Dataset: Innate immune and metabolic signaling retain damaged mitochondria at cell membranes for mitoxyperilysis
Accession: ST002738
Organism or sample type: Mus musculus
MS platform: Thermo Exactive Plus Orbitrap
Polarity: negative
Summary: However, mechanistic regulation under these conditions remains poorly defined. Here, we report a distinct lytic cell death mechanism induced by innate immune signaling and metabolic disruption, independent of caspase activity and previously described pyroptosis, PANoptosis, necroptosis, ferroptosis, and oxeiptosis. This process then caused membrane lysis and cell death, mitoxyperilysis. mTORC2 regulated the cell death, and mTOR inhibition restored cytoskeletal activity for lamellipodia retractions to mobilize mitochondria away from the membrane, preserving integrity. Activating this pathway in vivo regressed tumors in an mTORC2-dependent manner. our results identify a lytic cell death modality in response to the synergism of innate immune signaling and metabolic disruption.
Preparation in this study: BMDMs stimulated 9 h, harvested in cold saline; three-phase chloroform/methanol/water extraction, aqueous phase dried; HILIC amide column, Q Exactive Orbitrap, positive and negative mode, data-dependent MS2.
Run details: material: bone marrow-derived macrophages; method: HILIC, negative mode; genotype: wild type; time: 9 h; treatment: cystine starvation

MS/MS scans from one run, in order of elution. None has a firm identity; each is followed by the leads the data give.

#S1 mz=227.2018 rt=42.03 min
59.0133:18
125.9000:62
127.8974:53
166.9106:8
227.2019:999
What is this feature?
Ion formula probably C14H27O2-.

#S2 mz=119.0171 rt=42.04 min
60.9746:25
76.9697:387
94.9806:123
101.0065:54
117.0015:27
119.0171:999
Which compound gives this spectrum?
Reads as inorganic or metal-containing ion.

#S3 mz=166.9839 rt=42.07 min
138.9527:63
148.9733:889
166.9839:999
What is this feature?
Likely iron adduct ion: FeC3H11O2S-.

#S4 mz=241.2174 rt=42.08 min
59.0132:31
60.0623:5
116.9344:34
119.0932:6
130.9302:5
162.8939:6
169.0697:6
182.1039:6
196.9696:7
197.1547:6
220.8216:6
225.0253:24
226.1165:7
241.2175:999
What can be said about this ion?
Ion C15H29O2-, likely [M-H]- of C15H30O2; structure open.

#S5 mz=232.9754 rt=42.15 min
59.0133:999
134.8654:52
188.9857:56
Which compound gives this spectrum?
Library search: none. Tentative formulas, best first: C7H5O7S- (score 0.62, explains 74%). Top candidate: [M-H]- of C7H6O7S. Small ions: 59.0133 C2H3O2-.

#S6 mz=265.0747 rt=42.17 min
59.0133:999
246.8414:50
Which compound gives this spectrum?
Ion formula probably C10H17O6S-. A better scan would help confirm this.
Fragment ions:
- m/z 59.0133 C2H3O2-

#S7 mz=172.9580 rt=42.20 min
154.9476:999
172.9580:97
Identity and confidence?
Reads as inorganic or metal-containing ion.

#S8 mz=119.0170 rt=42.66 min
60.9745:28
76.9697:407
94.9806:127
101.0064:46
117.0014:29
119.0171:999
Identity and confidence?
Reads as inorganic or metal-containing ion.

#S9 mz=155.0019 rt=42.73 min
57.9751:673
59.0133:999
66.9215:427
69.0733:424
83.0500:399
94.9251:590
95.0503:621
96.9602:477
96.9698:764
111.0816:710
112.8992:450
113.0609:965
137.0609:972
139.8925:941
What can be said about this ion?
Ion formula probably C3H7O5S-.

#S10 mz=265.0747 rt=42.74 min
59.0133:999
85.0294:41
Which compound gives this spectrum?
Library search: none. Tentative formulas, best first: C10H17O6S- (score 0.53, explains 51%); C12H14N2O3P- (score 0.09, explains 44%). Top candidate: [M-H]- of C10H18O6S. Under C10H17O6S-: fragment formulas: 85.0294 C4H5O2-, 59.0133 C2H3O2-.

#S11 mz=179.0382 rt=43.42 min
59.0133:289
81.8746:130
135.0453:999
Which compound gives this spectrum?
Ion C6H11O4S-, likely [M-H]- of C6H12O4S; structure open.

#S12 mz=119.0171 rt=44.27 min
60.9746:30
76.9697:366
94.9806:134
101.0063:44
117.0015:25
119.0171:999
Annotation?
Reads as inorganic or metal-containing ion.

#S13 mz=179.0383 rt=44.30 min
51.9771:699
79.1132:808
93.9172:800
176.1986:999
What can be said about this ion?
Ion formula probably C6H11O4S-. A better scan would help confirm this. Some main peaks are unassigned, so the spectrum may be mixed.

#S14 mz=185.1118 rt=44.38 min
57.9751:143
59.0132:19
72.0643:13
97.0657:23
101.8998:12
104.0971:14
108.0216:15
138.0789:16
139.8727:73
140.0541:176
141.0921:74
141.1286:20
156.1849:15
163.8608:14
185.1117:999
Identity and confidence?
Tentatively 3-cyclohexyl-1,1-dimethylthiourea, CN(C)C(=S)NC1CCCCC1 (C9H18N2S, [M-H]-).
Fragment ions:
- m/z 57.9751 CNS-
- m/z 140.0541 C7H10NS- (loss of C2H7N)
- m/z 185.1117 C9H17N2S- precursor
Ranked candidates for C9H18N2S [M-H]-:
- 3-cyclohexyl-1,1-dimethylthiourea, CN(C)C(=S)NC1CCCCC1 0.66
- not listed 0.34

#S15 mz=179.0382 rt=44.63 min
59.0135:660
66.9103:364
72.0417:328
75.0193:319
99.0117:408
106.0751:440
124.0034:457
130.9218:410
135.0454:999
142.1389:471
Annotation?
Ion formula probably C6H11O4S-. A better scan would help confirm this.

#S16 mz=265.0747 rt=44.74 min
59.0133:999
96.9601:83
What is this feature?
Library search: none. Tentative formulas, best first: C10H17O6S- (score 0.38, explains 51%); C12H14N2O3P- (score 0.11, explains 41%). Small ions: 59.0133 C2H3O2-.

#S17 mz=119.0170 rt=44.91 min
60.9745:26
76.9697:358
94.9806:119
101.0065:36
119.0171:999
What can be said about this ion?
Reads as inorganic or metal-containing ion.
